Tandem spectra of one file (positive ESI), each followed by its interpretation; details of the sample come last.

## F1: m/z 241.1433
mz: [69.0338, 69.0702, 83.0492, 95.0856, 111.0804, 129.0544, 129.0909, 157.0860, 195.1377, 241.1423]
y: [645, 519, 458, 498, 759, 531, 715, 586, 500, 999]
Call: Neutral losses: CH2O2 to 195.1377, C6H10O4 to 95.0856. Fragments with one fitting formula: 157.0860 C8H13O3+, 129.0909 C7H13O2+, 129.0544 C6H9O3+, 111.0804 C7H11O+, 95.0856 C7H11+, 83.0492 C5H7O+, 69.0702 C5H9+, 69.0338 C4H5O+. Retention 2.8 min.

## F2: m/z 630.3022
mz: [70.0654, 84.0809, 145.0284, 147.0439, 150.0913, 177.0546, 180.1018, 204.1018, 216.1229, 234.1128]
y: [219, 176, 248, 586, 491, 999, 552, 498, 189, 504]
annotation: ["C4H8N+", "C5H10N+", "C9H5O2+", "C9H7O2+", "C9H12NO+", "C10H9O3+", "C10H14NO2+", "C12H14NO2+", "C10H18NO4+", "C13H16NO3+"]
Call: Likely formula C32H43N3O10 ([M+H]+, ion C32H44N3O10+). Estimated probability 0.86. Retention 3.0 min.

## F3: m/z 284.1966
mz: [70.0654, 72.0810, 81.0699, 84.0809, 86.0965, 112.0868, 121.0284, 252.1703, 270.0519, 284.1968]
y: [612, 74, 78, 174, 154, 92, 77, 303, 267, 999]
annotation: ["C4H8N+", "C4H10N+", "C6H9+", "C5H10N+", "C5H12N+ (C9H14N2O3 lost)", "C5H10N3+ (C9H16O3 lost)", "C7H5O2+ (C7H21N3O lost)", "C13H22N3O2+ (CH4O lost)", null, "precursor"]
Call: Tentative composition C14H26N3O3+. Another ion of the same compound would help confirm this. Estimated probability 0.57. Retention 2.9 min.

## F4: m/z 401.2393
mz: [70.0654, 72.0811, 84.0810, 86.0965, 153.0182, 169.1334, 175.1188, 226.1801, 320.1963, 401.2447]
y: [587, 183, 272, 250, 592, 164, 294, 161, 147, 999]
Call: Fragments with one fitting formula: 169.1334 C9H17N2O+, 86.0965 C5H12N+, 84.0810 C5H10N+, 72.0811 C4H10N+, 70.0654 C4H8N+. Possible markers: 86.0965 (leucine or isoleucine immonium), 84.0810 (lysine or pipecolate immonium), 70.0654 (proline immonium). Retention 2.9 min.

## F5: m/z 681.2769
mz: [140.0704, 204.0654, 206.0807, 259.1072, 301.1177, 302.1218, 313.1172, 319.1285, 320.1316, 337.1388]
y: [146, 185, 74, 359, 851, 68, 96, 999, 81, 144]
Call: Fragments with one fitting formula: 140.0704 C7H10NO2+. Retention 2.9 min.

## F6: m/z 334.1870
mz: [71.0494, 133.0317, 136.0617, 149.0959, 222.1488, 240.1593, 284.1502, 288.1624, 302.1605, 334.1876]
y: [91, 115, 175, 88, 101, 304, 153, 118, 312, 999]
annotation: ["C4H7O+", null, "C5H6N5+ (C11H18O3 lost)", "C10H13O+ (C6H11N5O2 lost)", "C13H20NO2+ (C3H4N4O lost)", "C13H22NO3+ (C3H2N4 lost)", "C15H18N5O+ (CH6O2 lost)", null, "C15H20N5O2+ (CH4O lost)", "precursor"]
Call: Likely formula C16H23N5O3 ([M+H]+, ion C16H24N5O3+). This scan alone may not settle the call. Estimated probability 0.88. Retention 2.9 min.
Candidates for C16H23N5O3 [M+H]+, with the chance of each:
  O=C(O)CCCCCCCCCC(=O)Nc1ncnc2nc[nH]c12 (in silico): 17%
  not listed: 83%

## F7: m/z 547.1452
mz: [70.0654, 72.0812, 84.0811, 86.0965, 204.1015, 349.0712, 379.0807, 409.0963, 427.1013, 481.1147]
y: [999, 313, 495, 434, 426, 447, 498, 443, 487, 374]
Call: Fragments with one fitting formula: 86.0965 C5H12N+, 84.0811 C5H10N+, 72.0812 C4H10N+, 70.0654 C4H8N+. Possible markers: 86.0965 (leucine or isoleucine immonium), 84.0811 (lysine or pipecolate immonium), 70.0654 (proline immonium). Tentative formulas, best first: C27H23N4O9+ (score 0.09, explains 94%). Retention 2.8 min.

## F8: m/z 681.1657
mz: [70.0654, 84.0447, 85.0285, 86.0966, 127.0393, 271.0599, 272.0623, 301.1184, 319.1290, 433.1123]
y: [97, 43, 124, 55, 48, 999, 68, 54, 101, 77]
annotation: [null, null, "C4H5O2+", null, "C6H7O3+", "C15H11O5+", null, null, null, "C21H21O10+"]
Call: [M+H]+ of C30H32O18; a weak lead is O=C(O)CC(=O)OCC1OC(Oc2ccc(-c3cc(=O)c4c(O)cc(OC5OC(CO)C(O)C(O)C5O)cc4o3)cc2)C(O)C(O)C1O or something close to it. Estimated probability 0.52. Retention 2.9 min.

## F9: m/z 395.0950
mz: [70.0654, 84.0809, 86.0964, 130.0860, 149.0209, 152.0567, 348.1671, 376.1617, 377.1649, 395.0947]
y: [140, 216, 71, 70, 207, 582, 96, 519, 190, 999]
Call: Fragments with one fitting formula: 130.0860 C6H12NO2+, 86.0964 C5H12N+, 84.0809 C5H10N+, 70.0654 C4H8N+. Possible markers: 84.0809 (lysine or pipecolate immonium), 70.0654 (proline immonium). Retention 2.9 min.

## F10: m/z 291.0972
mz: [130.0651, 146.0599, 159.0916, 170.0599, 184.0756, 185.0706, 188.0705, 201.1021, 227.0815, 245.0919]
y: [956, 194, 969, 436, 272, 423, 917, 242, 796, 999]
annotation: ["C9H8N+ (C5H7NO5 lost)", "C9H8NO+ (C5H7NO4 lost)", "C10H11N2+ (C4H4O5 lost)", "C11H8NO+ (C3H7NO4 lost)", "C12H10NO+ (C2H5NO4 lost)", "C11H9N2O+ (C3H6O4 lost)", "C11H10NO2+ (C3H5NO3 lost)", "C12H13N2O+ (C2H2O4 lost)", "C13H11N2O2+ (CH2O2 + H2O lost)", "C13H13N2O3+ (CH2O2 lost)"]
Call: [M+H]+ of C14H14N2O5; best candidate, uncertain: Malonyltryptophan, O=C(O)CC(=O)NC(Cc1c[nH]c2ccccc12)C(=O)O. Likely class: Carboxylic acids and derivatives. Estimated probability 0.68. Retention 2.9 min.
Candidates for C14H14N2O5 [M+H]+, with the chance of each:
  Malonyltryptophan, O=C(O)CC(=O)NC(Cc1c[nH]c2ccccc12)C(=O)O: 68%
  not listed: 32%

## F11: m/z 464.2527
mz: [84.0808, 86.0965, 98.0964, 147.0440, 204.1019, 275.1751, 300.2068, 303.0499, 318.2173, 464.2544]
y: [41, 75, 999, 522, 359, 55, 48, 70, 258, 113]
annotation: ["C5H10N+", "C5H12N+", "C6H12N+", "C9H7O2+", "C12H14NO2+", "C16H23N2O2+ (C11H11NO2 lost)", "C18H26N3O+ (C9H8O3 lost)", null, "C18H28N3O2+ (C9H6O2 lost)", "precursor"]
Call: Likely formula C27H33N3O4 ([M+H]+, ion C27H34N3O4+). Estimated probability 0.86. Retention 3.0 min.

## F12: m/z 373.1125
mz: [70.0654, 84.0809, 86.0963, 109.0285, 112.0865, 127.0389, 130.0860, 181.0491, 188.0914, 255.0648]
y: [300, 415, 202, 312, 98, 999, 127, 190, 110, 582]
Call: Fragments with one fitting formula: 130.0860 C6H12NO2+, 127.0389 C6H7O3+, 112.0865 C5H10N3+, 109.0285 C6H5O2+, 86.0963 C5H12N+, 84.0809 C5H10N+, 70.0654 C4H8N+. Possible markers: 86.0963 (leucine or isoleucine immonium), 84.0809 (lysine or pipecolate immonium), 70.0654 (proline immonium). Retention 2.9 min.

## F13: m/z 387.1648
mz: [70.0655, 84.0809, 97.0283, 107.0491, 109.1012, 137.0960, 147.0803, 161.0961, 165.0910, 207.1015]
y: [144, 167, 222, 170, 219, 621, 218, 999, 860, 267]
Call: Neutral losses: C6H12O6 to 207.1015. Fragments with one fitting formula: 137.0960 C9H13O+, 109.1012 C8H13+, 107.0491 C7H7O+, 97.0283 C5H5O2+, 84.0809 C5H10N+, 70.0655 C4H8N+. Possible markers: 84.0809 (lysine or pipecolate immonium). Retention 2.8 min.

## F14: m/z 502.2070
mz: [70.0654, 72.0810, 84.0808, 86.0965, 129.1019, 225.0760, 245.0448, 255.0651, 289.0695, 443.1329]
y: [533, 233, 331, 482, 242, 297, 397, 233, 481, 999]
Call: Neutral losses: C3H9N to 443.1329. Tentative formulas, best first: C26H32NO9+ (score 0.85, explains 89%). If C26H32NO9+: fragment formulas: 443.1329 C23H23O9+, 289.0695 C15H13O6+, 255.0651 C15H11O4+, 245.0448 C13H9O5+, 225.0760 C11H13O5+. Retention 2.8 min.

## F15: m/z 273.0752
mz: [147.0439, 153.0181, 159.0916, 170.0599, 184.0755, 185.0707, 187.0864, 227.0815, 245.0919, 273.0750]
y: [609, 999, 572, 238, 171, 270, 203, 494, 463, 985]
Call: Unknown. Retention 2.9 min.

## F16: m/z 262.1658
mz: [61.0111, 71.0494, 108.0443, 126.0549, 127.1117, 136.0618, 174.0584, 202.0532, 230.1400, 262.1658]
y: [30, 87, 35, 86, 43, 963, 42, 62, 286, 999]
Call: Neutral losses: CH4O to 230.1400. Fragments with one fitting formula: 136.0618 C5H6N5+, 71.0494 C4H7O+. Possible markers: 136.0618 (protonated adenine). Tentative formulas, best first: C13H20N5O+ (score 0.40, explains 63%). Retention 3.0 min.

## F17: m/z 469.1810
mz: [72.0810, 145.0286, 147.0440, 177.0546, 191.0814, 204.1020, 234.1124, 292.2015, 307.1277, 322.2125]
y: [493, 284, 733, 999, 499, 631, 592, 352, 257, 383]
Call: Neutral losses: C6H10O5 to 307.1277. Fragments with one fitting formula: 72.0810 C4H10N+. Retention 3.0 min.

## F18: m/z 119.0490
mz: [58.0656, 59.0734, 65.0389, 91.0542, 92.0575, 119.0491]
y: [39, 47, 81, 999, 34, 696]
annotation: [null, null, "C5H5+ (C3H2O lost)", "C7H7+ (CO lost)", null, "precursor"]
Call: Composition C8H7O+; not identified further. Estimated probability 1.00. Retention 3.0 min.
Candidates, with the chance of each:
  Phenylacetic acid, O=C(O)Cc1ccccc1 as [M+H-H2O]+: 30%
  4-ethenylidenecyclohexa-2,5-dien-1-one, C=C=C1C=CC(=O)C=C1 as [M+H]+: 4%
  not listed: 66%

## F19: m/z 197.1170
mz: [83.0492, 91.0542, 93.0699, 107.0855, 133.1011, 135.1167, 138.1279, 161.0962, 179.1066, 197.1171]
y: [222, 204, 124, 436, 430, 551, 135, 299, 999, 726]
annotation: ["C5H7O+ (C6H10O2 lost)", "C7H7+ (C4H10O3 lost)", "C7H9+ (C4H8O3 lost)", "C8H11+ (C3H6O3 lost)", "C10H13+ (CH2O2 + H2O lost)", "C10H15+ (CH2O3 lost)", null, "C11H13O+ (2 H2O lost)", "C11H15O2+ (H2O lost)", "precursor"]
Call: Likely Loliolide, CC1(C)CC(O)CC2(C)OC(=O)C=C12 (C11H16O3, [M+H]+). Likely class: Benzofurans. Estimated probability 0.83. Retention 2.8 min.
Candidates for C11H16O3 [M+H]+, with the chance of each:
  Loliolide, CC1(C)CC(O)CC2(C)OC(=O)C=C12: 83%
  not listed: 17%

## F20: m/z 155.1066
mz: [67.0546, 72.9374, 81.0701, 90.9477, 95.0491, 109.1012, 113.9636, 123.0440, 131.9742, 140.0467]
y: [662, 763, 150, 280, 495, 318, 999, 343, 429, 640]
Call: Likely formula C9H14O2 ([M+H]+, ion C9H15O2+). Much of the strong signal is not assigned to this ion. Retention 3.0 min.

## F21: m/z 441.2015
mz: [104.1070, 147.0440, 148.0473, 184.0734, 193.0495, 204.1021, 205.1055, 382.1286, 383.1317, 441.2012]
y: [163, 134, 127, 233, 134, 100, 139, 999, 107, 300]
annotation: ["C5H14NO+", "C9H7O2+", null, "C9H12O4+•", "C10H9O4+", "C12H14NO2+", null, "C21H20NO6+ (C3H9N lost)", null, "precursor"]
Call: Tentative composition C24H29N2O6+. Estimated probability 0.53. Retention 3.0 min.

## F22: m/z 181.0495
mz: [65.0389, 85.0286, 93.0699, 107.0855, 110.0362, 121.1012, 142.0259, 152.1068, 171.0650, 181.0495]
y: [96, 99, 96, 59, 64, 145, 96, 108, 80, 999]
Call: Fragments with one fitting formula: 93.0699 C7H9+, 85.0286 C4H5O2+, 65.0389 C5H5+. Retention 2.9 min.

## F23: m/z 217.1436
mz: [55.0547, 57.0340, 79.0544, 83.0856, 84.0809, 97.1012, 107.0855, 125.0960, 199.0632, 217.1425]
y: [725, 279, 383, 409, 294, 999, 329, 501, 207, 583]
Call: Fragments with one fitting formula: 125.0960 C8H13O+, 97.1012 C7H13+, 84.0809 C5H10N+, 83.0856 C6H11+, 57.0340 C3H5O+, 55.0547 C4H7+. Possible markers: 84.0809 (lysine or pipecolate immonium). Retention 2.8 min.

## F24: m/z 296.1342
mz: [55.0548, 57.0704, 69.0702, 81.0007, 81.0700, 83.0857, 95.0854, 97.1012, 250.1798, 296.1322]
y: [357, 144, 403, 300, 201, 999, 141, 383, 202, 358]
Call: Tentative formulas, best first: C12H26NO3S2+ (score 0.68, explains 81%); C11H22NO8+ (score 0.32, explains 74%). If right, neutral C12H25NO3S2, [M+H]+. If C12H26NO3S2+: peaks explained: 97.1012 C7H13+, 95.0854 C7H11+, 83.0857 C6H11+, 81.0700 C6H9+, 81.0007 CH5O2S+, 69.0702 C5H9+, 57.0704 C4H9+, 55.0548 C4H7+. Retention 3.1 min.

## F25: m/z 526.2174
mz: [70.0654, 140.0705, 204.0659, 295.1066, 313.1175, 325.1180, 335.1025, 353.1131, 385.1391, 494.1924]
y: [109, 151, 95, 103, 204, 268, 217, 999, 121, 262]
annotation: ["C4H8N+", "C7H10NO2+", "C11H10NO3+", "C17H15N2O3+", "C17H17N2O4+", "C18H17N2O4+", "C19H15N2O4+ (C8H17NO4 lost)", "C19H17N2O5+ (C8H15NO3 lost)", "C20H21N2O6+ (C7H11NO2 lost)", "C26H28N3O7+ (CH4O lost)"]
Call: Tentative composition C27H32N3O8+. Estimated probability 0.66. Retention 3.0 min.

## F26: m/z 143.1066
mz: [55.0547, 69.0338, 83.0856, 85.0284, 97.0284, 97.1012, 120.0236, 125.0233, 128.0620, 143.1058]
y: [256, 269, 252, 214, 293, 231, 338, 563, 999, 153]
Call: Neutral losses: CH2O2 to 97.1012, C2H4O2 to 83.0856. Fragments with one fitting formula: 97.1012 C7H13+, 85.0284 C4H5O2+, 83.0856 C6H11+, 69.0338 C4H5O+, 55.0547 C4H7+. Retention 2.8 min.

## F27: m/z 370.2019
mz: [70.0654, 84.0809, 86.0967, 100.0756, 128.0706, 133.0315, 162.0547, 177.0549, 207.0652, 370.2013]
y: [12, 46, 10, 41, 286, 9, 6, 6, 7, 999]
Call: Fragments with one fitting formula: 128.0706 C6H10NO2+, 100.0756 C5H10NO+, 84.0809 C5H10N+. Possible markers: 84.0809 (lysine or pipecolate immonium). Tentative formulas, best first: C22H28NO4+ (score 0.43, explains 86%). Retention 2.9 min.

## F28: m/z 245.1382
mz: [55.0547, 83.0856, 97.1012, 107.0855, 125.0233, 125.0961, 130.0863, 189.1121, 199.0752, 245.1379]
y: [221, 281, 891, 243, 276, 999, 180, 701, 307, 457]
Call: Neutral losses: C6H10O5 to 83.0856. Fragments with one fitting formula: 125.0961 C8H13O+, 107.0855 C8H11+, 97.1012 C7H13+, 83.0856 C6H11+, 55.0547 C4H7+. Retention 3.0 min.

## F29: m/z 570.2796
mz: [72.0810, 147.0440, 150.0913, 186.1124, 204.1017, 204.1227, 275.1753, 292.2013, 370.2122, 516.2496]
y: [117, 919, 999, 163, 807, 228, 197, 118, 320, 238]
annotation: ["C4H10N+", "C9H7O2+", "C9H12NO+", "C9H16NO3+", "C12H14NO2+", "C9H18NO4+", "C16H23N2O2+", "C16H26N3O2+", "C21H28N3O3+", "C30H34N3O5+ (3 H2O lost)"]
Call: Likely formula C30H39N3O8 ([M+H]+, ion C30H40N3O8+). Estimated probability 0.74. Retention 3.0 min.

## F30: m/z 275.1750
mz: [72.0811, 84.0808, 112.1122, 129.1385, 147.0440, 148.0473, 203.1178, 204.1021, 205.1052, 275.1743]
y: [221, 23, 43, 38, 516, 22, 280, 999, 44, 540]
annotation: ["C4H10N+", null, "C7H14N+ (C9H9NO2 lost)", null, "C9H7O2+ (C7H16N2 lost)", null, "C12H15N2O+ (C4H8O lost)", "C12H14NO2+ (C4H9N lost)", null, "precursor"]
Call: Tentative composition C16H23N2O2+. Estimated probability 0.79. Retention 3.0 min.

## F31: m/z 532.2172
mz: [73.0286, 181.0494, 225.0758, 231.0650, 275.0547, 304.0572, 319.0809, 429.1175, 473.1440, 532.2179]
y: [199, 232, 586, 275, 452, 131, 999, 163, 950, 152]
annotation: ["C3H5O2+", "C9H9O4+", "C11H13O5+", "C13H11O4+", "C14H11O6+", "C15H12O7+•", "C16H15O7+", "C22H21O9+ (C5H13NO lost)", "C24H25O10+ (C3H9N lost)", "precursor"]
Call: Likely formula C27H34NO10 ([M]+, ion C27H34NO10+). Estimated probability 0.80. Retention 2.8 min.
Candidates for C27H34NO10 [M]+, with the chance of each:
  COc1cc(C2c3c(cc(OC)c(O)c3OC)C=C(C(=O)O)C2C(=O)OCC[N+](C)(C)C)cc(OC)c1O (in silico): 12%
  not listed: 88%

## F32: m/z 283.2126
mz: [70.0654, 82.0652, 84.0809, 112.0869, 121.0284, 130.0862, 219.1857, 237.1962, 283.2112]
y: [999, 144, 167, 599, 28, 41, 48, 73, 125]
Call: Tentative formulas, best first: C14H27N4O2+ (score 0.73, explains 94%). If right, neutral C14H26N4O2, [M+H]+. If C14H27N4O2+: assigned ions: 130.0862 C6H12NO2+, 112.0869 C5H10N3+, 84.0809 C5H10N+, 82.0652 C5H8N+, 70.0654 C4H8N+. Retention 3.0 min.

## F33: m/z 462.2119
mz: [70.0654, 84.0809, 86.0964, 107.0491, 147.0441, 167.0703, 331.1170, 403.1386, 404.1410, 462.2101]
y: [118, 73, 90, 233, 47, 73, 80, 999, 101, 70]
annotation: ["C4H8N+", "C5H10N+", "C5H12N+", "C7H7O+", "C9H7O2+", "C9H11O3+", "C18H19O6+ (C6H13NO2 lost)", "C21H23O8+ (C3H9N lost)", null, "precursor"]
Call: Tentative composition C24H32NO8+. Another ion of the same compound would help confirm this. Estimated probability 0.87. Retention 2.9 min.

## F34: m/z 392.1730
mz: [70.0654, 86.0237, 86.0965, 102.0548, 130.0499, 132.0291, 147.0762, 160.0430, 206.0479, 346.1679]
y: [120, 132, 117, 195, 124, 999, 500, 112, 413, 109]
annotation: ["C4H8N+", "C3H4NO2+", "C5H12N+", "C4H8NO2+", "C5H8NO3+", "C4H6NO4+", null, "C6H10NO2S+", "C7H12NO4S+ (C10H18O3 lost)", "C16H28NO5S+ (CH2O2 lost)"]
Call: Tentative composition C17H30NO7S+. Estimated probability 0.54. Retention 2.8 min.

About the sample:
Source given for the study: C57BL/6N
Instrument: Q Exactive
Study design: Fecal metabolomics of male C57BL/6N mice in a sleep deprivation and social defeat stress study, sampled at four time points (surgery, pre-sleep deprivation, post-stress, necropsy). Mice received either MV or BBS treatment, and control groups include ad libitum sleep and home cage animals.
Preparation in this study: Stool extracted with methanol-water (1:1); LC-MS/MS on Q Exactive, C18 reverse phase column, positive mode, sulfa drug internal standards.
Latitude and longitude as deposited: 42.06 N, 87.67 W
Material: control food
Method: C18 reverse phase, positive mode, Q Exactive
Extract: methanol-water (1:1)
Time: surgery
Project: ONR Primary - Stool
